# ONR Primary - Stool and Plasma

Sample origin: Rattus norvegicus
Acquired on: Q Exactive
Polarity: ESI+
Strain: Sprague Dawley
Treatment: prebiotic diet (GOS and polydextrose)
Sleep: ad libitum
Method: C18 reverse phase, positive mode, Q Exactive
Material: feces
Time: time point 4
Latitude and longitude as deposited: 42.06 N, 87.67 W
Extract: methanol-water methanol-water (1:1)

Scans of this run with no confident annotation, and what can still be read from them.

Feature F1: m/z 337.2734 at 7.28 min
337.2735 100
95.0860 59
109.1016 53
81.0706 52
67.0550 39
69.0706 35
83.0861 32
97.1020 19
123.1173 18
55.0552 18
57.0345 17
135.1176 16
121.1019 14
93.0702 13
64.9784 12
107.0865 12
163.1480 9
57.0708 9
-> Tentatively the lipid MG 18:2 (C21H38O4, [M+H-H2O]+). (p = 0.62).
Assigned peaks: 55.0552 C4H7+; 57.0345 C3H5O+; 57.0708 C4H9+; 67.0550 C5H7+; 69.0706 C5H9+; 81.0706 C6H9+; 83.0861 C6H11+; 93.0702 C7H9+; 95.0860 C7H11+; 97.1020 C7H13+; 107.0865 C8H11+; 109.1016 C8H13+; 121.1019 C9H13+; 123.1173 C9H15+; 135.1176 C10H15+; 163.1480 C12H19+; 337.2735 C21H37O3+ (precursor)

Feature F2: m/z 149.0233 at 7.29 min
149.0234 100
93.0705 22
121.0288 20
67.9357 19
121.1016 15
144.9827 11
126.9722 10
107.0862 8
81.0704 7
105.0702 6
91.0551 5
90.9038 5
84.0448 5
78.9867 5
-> Tentative composition C8H5O3+.

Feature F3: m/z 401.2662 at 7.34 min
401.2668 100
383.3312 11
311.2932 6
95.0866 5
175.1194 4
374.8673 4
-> Composition C23H38NaO4+; not identified further. Another ion of the same compound would help confirm this.

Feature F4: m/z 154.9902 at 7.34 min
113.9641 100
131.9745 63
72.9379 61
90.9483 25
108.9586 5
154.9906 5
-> Likely inorganic or metal-containing ion. (p = 0.80)

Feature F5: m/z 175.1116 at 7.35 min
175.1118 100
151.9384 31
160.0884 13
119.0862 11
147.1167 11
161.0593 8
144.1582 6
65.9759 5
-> Composition C12H15O+; not identified further.

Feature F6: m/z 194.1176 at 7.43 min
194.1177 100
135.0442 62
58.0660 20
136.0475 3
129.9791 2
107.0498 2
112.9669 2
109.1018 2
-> Tentatively (4-carboxyphenyl)methyl-trimethylazanium, C[N+](C)(C)Cc1ccc(C(=O)O)cc1 (C11H16NO2, [M]+). (p = 0.58).
Chance of each structure for C11H16NO2 [M]+: 0.58 (4-carboxyphenyl)methyl-trimethylazanium, C[N+](C)(C)Cc1ccc(C(=O)O)cc1; 0.06 (3-carboxyphenyl)methyl-trimethylazanium, C[N+](C)(C)Cc1cccc(C(=O)O)c1; 0.36 none of these
Assigned peaks: 58.0660 C3H8N+; 135.0442 C8H7O2+ (loss of C3H9N); 194.1177 C11H16NO2+ (precursor)

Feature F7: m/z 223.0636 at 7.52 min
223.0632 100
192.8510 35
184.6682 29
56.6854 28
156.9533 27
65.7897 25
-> Likely inorganic or metal-containing ion. This scan alone may not settle the call. (p = 0.78)

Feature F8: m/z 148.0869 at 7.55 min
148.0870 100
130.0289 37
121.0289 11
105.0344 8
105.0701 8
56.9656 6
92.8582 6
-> Tentative composition C8H10N3+. This scan alone may not settle the call.
